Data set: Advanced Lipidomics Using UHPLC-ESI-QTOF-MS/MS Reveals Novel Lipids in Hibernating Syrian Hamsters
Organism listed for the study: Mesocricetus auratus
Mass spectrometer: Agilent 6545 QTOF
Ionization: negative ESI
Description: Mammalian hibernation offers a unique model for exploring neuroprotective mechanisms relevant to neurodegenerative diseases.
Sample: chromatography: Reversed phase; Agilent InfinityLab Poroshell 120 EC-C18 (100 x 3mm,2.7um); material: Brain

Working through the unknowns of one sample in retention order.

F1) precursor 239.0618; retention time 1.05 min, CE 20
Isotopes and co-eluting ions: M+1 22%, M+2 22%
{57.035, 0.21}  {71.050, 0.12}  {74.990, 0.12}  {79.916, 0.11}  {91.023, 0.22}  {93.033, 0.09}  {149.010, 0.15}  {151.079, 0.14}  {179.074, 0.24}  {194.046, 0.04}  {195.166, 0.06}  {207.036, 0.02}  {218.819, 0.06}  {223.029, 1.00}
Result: Formula candidates: C8H15O6S- 0.31; C9H11N4O2S- 0.13.

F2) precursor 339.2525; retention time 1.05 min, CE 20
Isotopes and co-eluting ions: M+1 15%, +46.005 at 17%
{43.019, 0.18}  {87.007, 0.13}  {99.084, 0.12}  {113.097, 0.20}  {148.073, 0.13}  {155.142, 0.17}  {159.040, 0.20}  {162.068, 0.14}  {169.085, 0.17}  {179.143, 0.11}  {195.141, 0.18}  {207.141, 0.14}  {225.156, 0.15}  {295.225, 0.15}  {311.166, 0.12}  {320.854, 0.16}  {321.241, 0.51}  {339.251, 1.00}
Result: Tentative composition C20H35O4-. This scan alone may not settle the call. Estimated probability 0.79.
Peak assignments: 43.019 C2H3O- | 87.007 C3H3O3- | 113.097 C7H13O- | 155.142 C10H19O- | 179.143 C12H19O- | 207.141 C13H19O2- | 295.225 C18H31O3- (loss of C2H4O) | 321.241 C20H33O3- (loss of H2O) | 339.251 C20H35O4- (precursor)

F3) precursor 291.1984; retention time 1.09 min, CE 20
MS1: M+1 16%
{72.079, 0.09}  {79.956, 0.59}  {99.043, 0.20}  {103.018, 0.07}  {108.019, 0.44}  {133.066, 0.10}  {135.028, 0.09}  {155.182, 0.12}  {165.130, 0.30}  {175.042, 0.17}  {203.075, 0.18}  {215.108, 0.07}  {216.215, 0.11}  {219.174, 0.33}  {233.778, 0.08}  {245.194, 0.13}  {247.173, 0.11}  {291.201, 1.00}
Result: Mass differences fit CH2O2 to 245.194.

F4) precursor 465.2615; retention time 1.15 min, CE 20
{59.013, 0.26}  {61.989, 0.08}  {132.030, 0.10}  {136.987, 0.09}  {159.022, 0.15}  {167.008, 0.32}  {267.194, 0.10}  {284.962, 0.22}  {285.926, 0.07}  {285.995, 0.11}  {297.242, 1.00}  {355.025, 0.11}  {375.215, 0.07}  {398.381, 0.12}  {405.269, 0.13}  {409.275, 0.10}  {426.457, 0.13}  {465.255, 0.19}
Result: Formula candidates: C24H37N2O7- 0.09.

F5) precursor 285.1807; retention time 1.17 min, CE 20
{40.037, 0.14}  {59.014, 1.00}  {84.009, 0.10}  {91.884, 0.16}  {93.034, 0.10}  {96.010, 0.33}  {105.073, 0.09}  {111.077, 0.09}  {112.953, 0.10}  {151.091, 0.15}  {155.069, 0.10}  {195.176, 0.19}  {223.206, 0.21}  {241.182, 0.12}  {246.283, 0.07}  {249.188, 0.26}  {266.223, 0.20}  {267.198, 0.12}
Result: Tentative composition C14H25N2O4-. This scan alone may not settle the call. Estimated probability 0.76. The spectrum may be mixed.
Peak assignments: 59.014 C2H3O2- | 84.009 C3H2NO2- | 93.034 C6H5O- | 96.010 C4H2NO2- | 195.176 C13H23O- (loss of CH2N2O3)

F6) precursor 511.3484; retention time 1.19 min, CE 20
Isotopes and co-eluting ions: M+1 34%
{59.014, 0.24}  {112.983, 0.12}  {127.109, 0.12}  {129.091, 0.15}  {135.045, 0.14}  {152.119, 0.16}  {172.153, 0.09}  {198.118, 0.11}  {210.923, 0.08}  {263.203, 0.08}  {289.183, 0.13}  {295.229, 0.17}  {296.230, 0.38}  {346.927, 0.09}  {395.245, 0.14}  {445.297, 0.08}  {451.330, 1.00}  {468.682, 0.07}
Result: Mass differences fit C2H4O2 to 451.330.

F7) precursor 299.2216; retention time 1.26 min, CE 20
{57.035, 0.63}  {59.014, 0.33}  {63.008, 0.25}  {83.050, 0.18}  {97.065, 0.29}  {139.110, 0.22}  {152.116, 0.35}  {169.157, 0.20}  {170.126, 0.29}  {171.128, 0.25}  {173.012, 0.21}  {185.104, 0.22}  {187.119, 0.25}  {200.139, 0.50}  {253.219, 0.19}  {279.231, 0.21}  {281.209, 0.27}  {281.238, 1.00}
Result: No confident match or formula. The spectrum may be mixed.

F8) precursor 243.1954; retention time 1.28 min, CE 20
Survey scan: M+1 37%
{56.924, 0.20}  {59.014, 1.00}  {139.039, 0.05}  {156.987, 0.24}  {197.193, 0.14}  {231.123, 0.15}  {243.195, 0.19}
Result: Unassigned.
